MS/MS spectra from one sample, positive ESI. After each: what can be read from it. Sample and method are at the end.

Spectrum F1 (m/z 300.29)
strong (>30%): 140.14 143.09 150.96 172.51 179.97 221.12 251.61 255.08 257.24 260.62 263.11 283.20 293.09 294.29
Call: Tentative composition C18H38NO2+. This scan alone may not settle the call. Observed at 2.8 min.

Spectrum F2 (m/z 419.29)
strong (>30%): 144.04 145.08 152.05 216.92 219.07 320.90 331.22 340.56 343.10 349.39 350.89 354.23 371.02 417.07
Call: Tentative composition C27H40NaO2+. Another ion of the same compound would help confirm this. Observed at 6.4 min.

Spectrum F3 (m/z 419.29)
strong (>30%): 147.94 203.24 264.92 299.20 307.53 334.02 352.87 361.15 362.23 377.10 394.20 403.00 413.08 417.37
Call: Tentative composition C27H40NaO2+. Another ion of the same compound would help confirm this. Observed at 6.4 min.

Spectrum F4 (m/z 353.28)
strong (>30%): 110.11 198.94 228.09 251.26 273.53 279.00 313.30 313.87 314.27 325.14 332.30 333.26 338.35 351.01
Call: Tentative composition C20H37N2O3+. Another ion of the same compound would help confirm this. Observed at 7.9 min.

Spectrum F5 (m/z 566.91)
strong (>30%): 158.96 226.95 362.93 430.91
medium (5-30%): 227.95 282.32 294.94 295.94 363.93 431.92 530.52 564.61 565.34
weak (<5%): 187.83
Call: Likely inorganic or metal-containing ion. This scan alone may not settle the call. Estimated probability 0.64. Observed at 12.3 min.

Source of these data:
Organism: Cyanobacteria
Mass spectrometer: maXis
Preparation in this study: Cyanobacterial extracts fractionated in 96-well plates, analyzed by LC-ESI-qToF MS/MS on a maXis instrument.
Run details: method: LC-ESI-qToF MS/MS, maXis
Study: Cyanobacteria
